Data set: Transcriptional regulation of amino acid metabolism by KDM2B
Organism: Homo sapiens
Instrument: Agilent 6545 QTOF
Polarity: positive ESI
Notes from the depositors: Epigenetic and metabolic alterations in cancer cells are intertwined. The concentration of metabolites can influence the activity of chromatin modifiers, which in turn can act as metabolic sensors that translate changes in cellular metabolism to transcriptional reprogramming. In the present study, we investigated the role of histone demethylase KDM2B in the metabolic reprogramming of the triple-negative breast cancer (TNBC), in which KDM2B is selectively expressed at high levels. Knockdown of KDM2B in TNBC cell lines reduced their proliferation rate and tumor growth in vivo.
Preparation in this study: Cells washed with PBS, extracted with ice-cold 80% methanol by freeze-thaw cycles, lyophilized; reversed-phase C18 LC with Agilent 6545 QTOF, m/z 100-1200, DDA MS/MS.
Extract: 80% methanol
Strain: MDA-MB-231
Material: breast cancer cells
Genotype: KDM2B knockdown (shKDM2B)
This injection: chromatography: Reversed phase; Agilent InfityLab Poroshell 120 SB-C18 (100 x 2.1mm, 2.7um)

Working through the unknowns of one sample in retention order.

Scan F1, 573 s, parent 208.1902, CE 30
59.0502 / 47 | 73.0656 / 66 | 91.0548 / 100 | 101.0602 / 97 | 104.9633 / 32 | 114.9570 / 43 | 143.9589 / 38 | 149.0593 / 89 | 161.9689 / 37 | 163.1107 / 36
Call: Best ion formula, uncertain: C10H26NO3+. This spectrum alone may not be enough to confirm it.

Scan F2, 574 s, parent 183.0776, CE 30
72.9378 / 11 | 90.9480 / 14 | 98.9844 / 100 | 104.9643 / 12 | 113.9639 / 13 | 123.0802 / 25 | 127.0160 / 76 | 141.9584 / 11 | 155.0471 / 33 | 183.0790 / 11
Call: Likely Triethyl phosphate, CCOP(=O)(OCC)OCC or a close isomer (C6H15O4P, [M+H]+). Confidence 0.74.
Assigned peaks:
- 98.9844 H4O4P+ loss of C6H12
- 127.0160 C2H8O4P+ loss of C4H8
- 155.0471 C4H12O4P+ loss of C2H4
- 183.0790 precursor
Possible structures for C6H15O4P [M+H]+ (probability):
- Triethyl phosphate, CCOP(=O)(OCC)OCC, p=50%
- not listed, p=50%

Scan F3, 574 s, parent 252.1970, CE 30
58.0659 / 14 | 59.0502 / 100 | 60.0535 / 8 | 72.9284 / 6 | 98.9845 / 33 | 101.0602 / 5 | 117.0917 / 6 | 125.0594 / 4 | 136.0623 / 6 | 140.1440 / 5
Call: Fragments with one fitting formula: 140.1440 C9H18N+, 117.0917 C6H13O2+, 101.0602 C5H9O2+. No confident formula. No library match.

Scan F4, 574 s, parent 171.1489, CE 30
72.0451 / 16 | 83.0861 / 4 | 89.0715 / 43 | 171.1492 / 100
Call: [M+H]+ of C9H18N2O; best candidate, uncertain: 3-Cyclohexyl-1,1-dimethylurea, CN(C)C(=O)NC1CCCCC1. Confidence 0.66.
Assigned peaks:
- 72.0451 C3H6NO+ loss of C6H13N
- 83.0861 C6H11+ loss of C3H8N2O
- 89.0715 C3H9N2O+ loss of C6H10
- 171.1492 precursor
Possible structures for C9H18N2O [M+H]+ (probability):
- 3-Cyclohexyl-1,1-dimethylurea, CN(C)C(=O)NC1CCCCC1, p=66%
- not listed, p=34%

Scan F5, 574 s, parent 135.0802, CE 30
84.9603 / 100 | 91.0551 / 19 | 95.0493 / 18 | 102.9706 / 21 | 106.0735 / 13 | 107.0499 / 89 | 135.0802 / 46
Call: The ion is C9H11O+.

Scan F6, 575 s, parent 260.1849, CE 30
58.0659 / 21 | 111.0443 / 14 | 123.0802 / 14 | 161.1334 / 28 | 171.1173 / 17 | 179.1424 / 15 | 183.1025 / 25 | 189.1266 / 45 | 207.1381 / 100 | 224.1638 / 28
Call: Best ion formula, uncertain: C13H26NO4+. Confidence 0.85.
Assigned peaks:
- 111.0443 C6H7O2+
- 123.0802 C8H11O+
- 161.1334 C12H17+ loss of CH9NO4
- 171.1173 C13H15+ loss of H11NO4
- 183.1025 C10H15O3+ loss of C3H11NO
- 207.1381 C13H19O2+ loss of 2 H2O + NH3

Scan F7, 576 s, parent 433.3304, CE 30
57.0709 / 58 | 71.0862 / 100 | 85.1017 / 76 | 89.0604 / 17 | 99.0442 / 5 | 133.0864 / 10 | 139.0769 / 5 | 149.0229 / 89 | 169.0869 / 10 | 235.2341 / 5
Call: Likely formula C27H44O4 ([M+H]+, ion C27H45O4+). Class: Benzene and substituted derivatives. Confidence 0.91.
Assigned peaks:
- 57.0709 C4H9+
- 71.0862 C5H11+
- 85.1017 C6H13+
- 99.0442 C5H7O2+
- 149.0229 C8H5O3+
- 169.0869 C9H13O3+
Possible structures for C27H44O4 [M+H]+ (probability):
- CC(C)CCCCCCCOC(=O)c1ccccc1C(=O)OCCCCCCC(C)C, p=14%
- 2-O-decyl 1-O-nonyl benzene-1,2-dicarboxylate, CCCCCCCCCCOC(=O)c1ccccc1C(=O)OCCCCCCCCC, p=9%
- not listed, p=77%

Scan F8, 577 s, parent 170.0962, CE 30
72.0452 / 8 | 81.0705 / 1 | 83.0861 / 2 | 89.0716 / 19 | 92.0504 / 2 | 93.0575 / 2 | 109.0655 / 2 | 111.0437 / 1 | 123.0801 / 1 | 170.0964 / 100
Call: The ion is C12H12N+.
